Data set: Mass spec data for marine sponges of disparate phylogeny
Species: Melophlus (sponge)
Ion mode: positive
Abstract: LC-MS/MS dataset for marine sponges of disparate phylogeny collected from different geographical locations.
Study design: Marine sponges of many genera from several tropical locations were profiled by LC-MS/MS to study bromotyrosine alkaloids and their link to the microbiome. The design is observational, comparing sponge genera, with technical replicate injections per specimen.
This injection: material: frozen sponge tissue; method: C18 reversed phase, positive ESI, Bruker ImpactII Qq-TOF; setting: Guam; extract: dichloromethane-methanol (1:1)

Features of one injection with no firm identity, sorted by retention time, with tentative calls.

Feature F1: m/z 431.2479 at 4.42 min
70.065 (284, C4H8N+), 72.081 (459, C4H10N+), 86.096 (999, C5H12N+), 143.117 (264, C7H15N2O+), 157.133 (184, C8H17N2O+), 161.091 (224, C6H13N2O3+), 171.112 (187, C8H15N2O2+), 185.128 (186, C9H17N2O2+), 185.164 (201, C10H21N2O+), 213.159 (236, C11H21N2O2+), 217.118 (180, C9H17N2O4+), 219.133 (263, C9H19N2O4+), 233.149 (186, C10H21N2O4+ (loss of C9H14N2O3)), 245.113 (284, C10H17N2O5+ (loss of C9H18N2O2)), 247.127 (275, C10H19N2O5+ (loss of C9H16N2O2)), 261.144 (428, C11H21N2O5+ (loss of C8H14N2O2)), 284.197 (264, C14H26N3O3+ (loss of C5H9NO4)), 431.250 (197, C19H35N4O7+ precursor)
Result: Tentative composition C19H35N4O7+.

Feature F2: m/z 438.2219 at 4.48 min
70.065 (225, C4H8N+), 72.081 (92, C4H10N+), 84.044 (93, C4H6NO+), 86.096 (433, C5H12N+), 102.054 (113, C4H8NO2+), 110.070 (105, C5H8N3+), 120.080 (180, C8H10N+), 129.102 (113, C6H13N2O+), 136.075 (999, C8H10NO+), 137.078 (94), 144.065 (199, C6H10NO3+), 162.075 (545, C6H12NO4+), 249.159 (432, C14H21N2O2+ (loss of C7H11NO5)), 277.154 (557, C15H21N2O3+ (loss of C6H11NO4)), 278.156 (85), 325.139 (268, C15H21N2O6+ (loss of C6H11NO)), 327.682 (88), 438.225 (209, C21H32N3O7+ precursor)
Result: C21H32N3O7+; most likely C21H31N3O7 as [M+H]+. No structure assigned.

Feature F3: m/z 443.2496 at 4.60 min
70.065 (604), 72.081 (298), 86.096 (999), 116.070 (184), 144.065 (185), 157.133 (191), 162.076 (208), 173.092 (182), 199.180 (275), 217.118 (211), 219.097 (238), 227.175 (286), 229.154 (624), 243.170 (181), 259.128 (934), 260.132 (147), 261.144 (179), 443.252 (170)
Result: By mass alone: 144.065 C6H10NO3+, 116.070 C5H10NO2+, 86.096 C5H12N+, 72.081 C4H10N+, 70.065 C4H8N+.

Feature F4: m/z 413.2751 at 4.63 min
70.065 (375, C4H8N+), 72.081 (322, C4H10N+), 86.096 (372, C5H12N+), 110.071 (87, C5H8N3+), 116.070 (214, C5H10NO2+), 129.102 (101, C6H13N2O+), 171.148 (220, C9H19N2O+), 187.107 (137, C8H15N2O3+), 199.144 (268, C10H19N2O2+), 201.122 (999, C9H17N2O3+), 202.126 (95), 215.139 (123, C10H19N2O3+ (loss of C10H18N2O2)), 217.154 (213, C10H21N2O3+ (loss of C10H16N2O2)), 229.154 (100, C11H21N2O3+ (loss of C9H16N2O2)), 231.133 (207, C10H19N2O4+ (loss of C10H18N2O)), 298.211 (278, C15H28N3O3+ (loss of C5H9NO2)), 411.750 (115), 413.273 (117, C20H37N4O5+ precursor)
Result: C20H37N4O5+; most likely C20H36N4O5 as [M+H]+. No structure assigned.

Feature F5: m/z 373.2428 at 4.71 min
70.065 (331, C4H8N+), 72.080 (263, C4H10N+), 84.044 (145, C4H6NO+), 86.096 (999, C5H12N+), 102.055 (128, C4H8NO2+), 129.102 (265, C6H13N2O+), 132.102 (469, C6H14NO2+), 143.117 (276, C7H15N2O+), 171.112 (221, C8H15N2O2+), 197.128 (143, C10H17N2O2+ (loss of C7H16N2O3)), 201.122 (300, C9H17N2O3+ (loss of C8H16N2O2)), 203.139 (351, C9H19N2O3+ (loss of C8H14N2O2)), 215.138 (473, C10H19N2O3+ (loss of C7H14N2O2)), 217.154 (317, C10H21N2O3+ (loss of C7H12N2O2)), 225.122 (116, C11H17N2O3+ (loss of C6H16N2O2)), 243.134 (297, C11H19N2O4+ (loss of C6H14N2O)), 243.169 (412, C12H23N2O3+ (loss of C5H10N2O2)), 270.181 (298, C13H24N3O3+ (loss of C4H9NO2))
Result: Tentative composition C17H33N4O5+.
Chance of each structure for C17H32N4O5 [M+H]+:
- CCC(C)C(NC(=O)C(C)NC(=O)C(N)C(C)C)C(=O)NC(C)C(=O)O (9%)
- CCC(C)C(NC(=O)CN)C(=O)NC(CC(C)C)C(=O)NC(C)C(=O)O (5%)
- CCC(C)C(NC(=O)C(C)NC(=O)C(NC(=O)CN)C(C)CC)C(=O)O (in silico) (3%)
- not listed (83%)

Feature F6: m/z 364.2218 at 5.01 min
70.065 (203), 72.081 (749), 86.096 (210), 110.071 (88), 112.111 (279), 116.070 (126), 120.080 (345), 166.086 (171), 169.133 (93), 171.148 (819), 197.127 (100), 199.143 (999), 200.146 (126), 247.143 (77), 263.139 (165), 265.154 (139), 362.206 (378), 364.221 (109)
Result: Ranked ion formulas (unconfirmed): C19H30N3O4+ (score 0.33, explains 93%). By mass alone: 120.080 C8H10N+, 116.070 C5H10NO2+, 112.111 C7H14N+, 86.096 C5H12N+, 72.081 C4H10N+, 70.065 C4H8N+.

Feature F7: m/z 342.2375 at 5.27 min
70.065 (114, C4H8N+), 72.080 (99, C4H10N+), 84.081 (75, C5H10N+), 86.096 (325, C5H12N+), 110.072 (49, C5H8N3+), 120.080 (55, C8H10N+), 126.127 (453, C8H16N+), 183.149 (219, C10H19N2O+ (loss of C7H13NO3)), 185.164 (301, C10H21N2O+ (loss of C7H11NO3)), 211.144 (123, C11H19N2O2+ (loss of C6H13NO2)), 213.159 (329, C11H21N2O2+ (loss of C6H11NO2)), 229.155 (305, C11H21N2O3+ (loss of C6H11NO)), 230.157 (42), 231.171 (56, C11H23N2O3+ (loss of C6H9NO)), 342.238 (999, C17H32N3O4+ precursor)
Result: C17H32N3O4+; most likely C17H31N3O4 as [M+H]+. No structure assigned. A better scan would help confirm this.

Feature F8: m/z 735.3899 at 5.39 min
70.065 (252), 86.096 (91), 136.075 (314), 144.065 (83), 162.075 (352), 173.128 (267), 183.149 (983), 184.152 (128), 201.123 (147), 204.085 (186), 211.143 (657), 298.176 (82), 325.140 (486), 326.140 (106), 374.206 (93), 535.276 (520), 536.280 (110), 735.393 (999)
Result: By mass alone: 144.065 C6H10NO3+, 86.096 C5H12N+, 70.065 C4H8N+.

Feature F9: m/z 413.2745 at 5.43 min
70.065 (313, C4H8N+), 72.081 (154, C4H10N+), 86.096 (404, C5H12N+), 110.070 (103, C5H8N3+), 112.111 (107, C7H14N+), 116.070 (105, C5H10NO2+), 120.080 (107, C8H10N+), 141.101 (159, C7H13N2O+), 143.117 (125, C7H15N2O+), 169.132 (152, C9H17N2O+), 185.165 (112, C10H21N2O+), 197.127 (110, C10H17N2O2+), 203.139 (253, C9H19N2O3+), 213.159 (174, C11H21N2O2+), 229.154 (126, C11H21N2O3+ (loss of C9H16N2O2)), 243.170 (999, C12H23N2O3+ (loss of C8H14N2O2)), 244.172 (150), 413.275 (354, C20H37N4O5+ precursor)
Result: C20H37N4O5+; most likely C20H36N4O5 as [M+H]+. No structure assigned.
Chance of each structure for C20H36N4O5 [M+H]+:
- CCC(C)CC(NC(=O)C1CCCN1C(=O)C(NC(=O)C(C)N)C(C)C)C(=O)O (9%)
- CC(C)CC(N)C(=O)N1CCCC1C(=O)NC(C)C(=O)NC(CC(C)C)C(=O)O (3%)
- not listed (88%)

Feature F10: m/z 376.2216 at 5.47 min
70.065 (245, C4H8N+), 72.081 (111, C4H10N+), 84.080 (74, C5H10N+), 86.096 (288, C5H12N+), 116.070 (89, C5H10NO2+), 120.080 (424, C8H10N+), 126.127 (399, C8H16N+), 166.086 (94, C9H12NO2+), 183.149 (176, C10H19N2O+ (loss of C10H11NO3)), 185.164 (235, C10H21N2O+ (loss of C10H9NO3)), 211.143 (178, C11H19N2O2+ (loss of C9H11NO2)), 213.159 (264, C11H21N2O2+ (loss of C9H9NO2)), 217.133 (64, C13H17N2O+ (loss of C7H13NO3)), 229.154 (79, C11H21N2O3+ (loss of C9H9NO)), 263.139 (405, C14H19N2O3+ (loss of C6H11NO)), 264.142 (63), 279.170 (52, C15H23N2O3+ (loss of C5H7NO)), 376.223 (999, C20H30N3O4+ precursor)
Result: Tentative composition C20H30N3O4+.
Chance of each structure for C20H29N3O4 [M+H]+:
- Leu-Pro-Phe, CC(C)CC(N)C(=O)N1CCCC1C(=O)NC(Cc1ccccc1)C(=O)O (18%)
- Ile-Pro-Phe, CCC(C)C(N)C(=O)N1CCCC1C(=O)NC(Cc1ccccc1)C(=O)O (9%)
- Phe-Pro-Ile, CCC(C)C(NC(=O)C1CCCN1C(=O)C(N)Cc1ccccc1)C(=O)O (9%)
- not listed (64%)

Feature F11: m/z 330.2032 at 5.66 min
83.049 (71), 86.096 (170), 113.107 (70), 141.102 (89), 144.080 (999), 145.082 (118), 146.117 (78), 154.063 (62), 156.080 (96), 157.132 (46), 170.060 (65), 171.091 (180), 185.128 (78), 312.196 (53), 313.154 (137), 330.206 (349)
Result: Ranked ion formulas (unconfirmed): C15H28N3O5+ (score 0.37, explains 82%). By mass alone: 156.080 C11H10N+, 141.102 C7H13N2O+, 113.107 C6H13N2+, 86.096 C5H12N+.

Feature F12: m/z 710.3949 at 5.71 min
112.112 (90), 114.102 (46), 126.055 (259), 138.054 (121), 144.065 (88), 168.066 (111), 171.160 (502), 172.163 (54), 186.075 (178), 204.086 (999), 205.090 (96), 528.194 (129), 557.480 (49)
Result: By mass alone: 144.065 C6H10NO3+, 112.112 C7H14N+.

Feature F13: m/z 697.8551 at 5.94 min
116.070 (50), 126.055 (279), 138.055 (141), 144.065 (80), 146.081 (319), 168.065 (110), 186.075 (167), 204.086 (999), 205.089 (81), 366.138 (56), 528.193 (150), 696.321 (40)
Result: By mass alone: 146.081 C6H12NO3+, 144.065 C6H10NO3+, 116.070 C5H10NO2+.

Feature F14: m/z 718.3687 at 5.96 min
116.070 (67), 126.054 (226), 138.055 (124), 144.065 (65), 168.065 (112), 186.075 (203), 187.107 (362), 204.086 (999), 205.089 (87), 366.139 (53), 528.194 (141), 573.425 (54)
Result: By mass alone: 144.065 C6H10NO3+, 116.070 C5H10NO2+.

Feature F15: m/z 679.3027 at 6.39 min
126.055 (321, C6H8NO2+), 135.116 (41, C10H15+), 138.054 (211, C7H8NO2+), 144.065 (113, C6H10NO3+), 145.048 (44, C6H9O4+), 168.064 (165, C8H10NO3+), 186.075 (274, C8H12NO4+), 204.086 (999, C8H14NO5+), 205.089 (92), 366.139 (62, C14H24NO10+), 388.109 (80, C12H22NO13+), 528.192 (65), 550.162 (63), 679.304 (351, C33H47N2O13+ precursor)
Result: Tentative composition C33H47N2O13+.

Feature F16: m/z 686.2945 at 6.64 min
126.055 (315, C6H8NO2+), 138.054 (238, C7H8NO2+), 144.065 (91, C6H10NO3+), 145.049 (48, C6H9O4+), 168.065 (172, C8H10NO3+), 186.076 (309, C8H12NO4+), 204.086 (999, C8H14NO5+), 205.090 (87), 366.142 (47), 388.109 (42, C12H22NO13+), 528.194 (42, C20H34NO15+ (loss of C7H14N2O2)), 686.296 (161, C27H48N3O17+ precursor)
Result: Tentative composition C27H48N3O17+.

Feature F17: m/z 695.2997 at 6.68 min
126.055 (386, C6H8NO2+), 127.039 (55, C6H7O3+), 138.055 (190, C7H8NO2+), 144.065 (111, C6H10NO3+), 145.049 (51, C6H9O4+), 168.065 (180, C8H10NO3+), 186.075 (291, C8H12NO4+), 204.086 (999, C8H14NO5+), 205.089 (78), 366.140 (55, C14H24NO10+), 388.108 (58, C12H22NO13+), 528.195 (73), 550.163 (63), 695.300 (229, C33H47N2O14+ precursor)
Result: Tentative composition C33H47N2O14+.

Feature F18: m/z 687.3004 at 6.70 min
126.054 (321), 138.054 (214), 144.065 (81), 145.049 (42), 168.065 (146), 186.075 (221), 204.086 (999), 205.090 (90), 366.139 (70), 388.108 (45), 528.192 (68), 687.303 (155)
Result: Tentative composition C27H48N3O17+. What was isolated is the M+1 isotope of that ion.

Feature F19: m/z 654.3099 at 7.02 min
126.054 (305, C6H8NO2+), 138.054 (169, C7H8NO2+), 144.065 (79, C6H10NO3+), 168.065 (125, C8H10NO3+), 186.075 (203, C8H12NO4+), 204.086 (999, C8H14NO5+), 205.089 (91), 366.139 (126, C14H24NO10+), 528.192 (50)
Result: Tentative composition C32H48NO13+.

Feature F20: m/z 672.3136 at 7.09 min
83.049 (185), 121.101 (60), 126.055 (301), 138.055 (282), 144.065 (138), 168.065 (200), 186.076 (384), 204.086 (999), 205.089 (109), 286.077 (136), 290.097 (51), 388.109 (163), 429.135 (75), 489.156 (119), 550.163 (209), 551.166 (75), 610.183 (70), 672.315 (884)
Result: Ranked ion formulas (unconfirmed): C39H46NO9+ (score 0.10, explains 79%). By mass alone: 144.065 C6H10NO3+, 121.101 C9H13+.

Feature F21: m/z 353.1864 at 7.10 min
83.049 (415, C5H7O+), 156.080 (225, C11H10N+ (loss of C10H15NO3)), 160.112 (96, C11H14N+ (loss of C10H11NO3)), 174.091 (353, C11H12NO+ (loss of C10H13NO2)), 184.075 (268, C12H10NO+ (loss of C9H15NO2)), 208.112 (466, C15H14N+ (loss of C6H11NO3)), 209.115 (93), 210.127 (145, C15H16N+ (loss of C6H9NO3)), 238.122 (321, C16H16NO+ (loss of C5H9NO2)), 254.118 (999, C16H16NO2+ (loss of C5H9NO)), 255.121 (187), 336.196 (172), 353.189 (223, C21H25N2O3+ precursor)
Result: C21H25N2O3+; most likely C21H24N2O3 as [M+H]+. No structure assigned. Class: Carboxylic acids and derivatives.
Chance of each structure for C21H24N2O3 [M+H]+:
- O=C(O)C(Cc1ccccc1)NC(C(=O)N1CCCC1)c1ccccc1 (in silico) (10%)
- not listed (90%)

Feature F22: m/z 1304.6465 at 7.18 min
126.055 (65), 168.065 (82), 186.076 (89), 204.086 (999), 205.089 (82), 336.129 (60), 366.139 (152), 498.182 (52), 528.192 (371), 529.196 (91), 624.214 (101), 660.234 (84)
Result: Tentatively Sarasinoside M, CC(=O)NC1C(OC2COC(OC3CCC4(C)C5=CCC6(C)C(=C(CCC4C3(C)C)O5)CCC6C(C)CC(=O)C=C(C)C)C(OC3OC(COC4OC(CO)C(O)C(O)C4OC4OC(CO)C(O)C(O)C4O)C(O)C(O)C3NC(C)=O)C2O)OC(CO)C(O)C1O or a related isomer (C62H98N2O27, [M+H]+). What was isolated is the M+1 isotope of that ion.

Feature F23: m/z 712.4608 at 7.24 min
107.086 (89, C8H11+), 109.101 (118, C8H13+), 119.085 (106, C9H11+), 121.101 (128, C9H13+), 123.116 (93, C9H15+), 133.101 (140, C10H13+), 135.117 (122, C10H15+), 137.096 (317, C9H13O+), 159.116 (86, C12H15+), 179.106 (274, C11H15O2+), 189.164 (302, C14H21+), 229.195 (353, C17H25+), 419.331 (185), 437.341 (999), 438.346 (340), 455.352 (544, C30H47O3+), 456.356 (151), 657.399 (414)
Result: C38H66NO11+; most likely C38H62O11 as [M+NH4]+. No structure assigned.
Chance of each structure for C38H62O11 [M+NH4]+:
- Pouoside F, CC(=O)OC1(C)CCC(OC2OC(CO)C(O)C(O)C2O)C(C)(C)C1CCC(C)=CCC(O)C=C(C)C(O)CC1C(C)=CCC(=O)C1(C)C (10%)
- not listed (90%)

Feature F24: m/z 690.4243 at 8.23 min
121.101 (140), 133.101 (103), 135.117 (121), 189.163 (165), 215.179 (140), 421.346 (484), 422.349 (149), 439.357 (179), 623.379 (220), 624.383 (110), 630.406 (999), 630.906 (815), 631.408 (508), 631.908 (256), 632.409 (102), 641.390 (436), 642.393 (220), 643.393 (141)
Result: Precursor loses C2H4O2 to 630.406. By mass alone: 135.117 C10H15+, 133.101 C10H13+, 121.101 C9H13+.

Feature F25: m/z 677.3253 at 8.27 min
83.049 (72, C5H7O+), 121.100 (86, C9H13+), 126.055 (117, C6H8NO2+), 127.038 (55, C6H7O3+), 138.054 (209, C7H8NO2+), 144.065 (93, C6H10NO3+), 168.065 (134, C8H10NO3+), 186.076 (164, C8H12NO4+), 187.060 (58, C8H11O5+), 204.086 (273, C8H14NO5+), 286.076 (154, C8H16NO10+), 298.075 (70, C9H16NO10+), 311.273 (145, C23H35+), 388.108 (58, C15H20N2O10+•), 430.120 (120, C17H22N2O11+•), 592.173 (162), 652.195 (66), 677.325 (999, C34H49N2O12+ precursor)
Result: Tentative composition C34H49N2O12+.
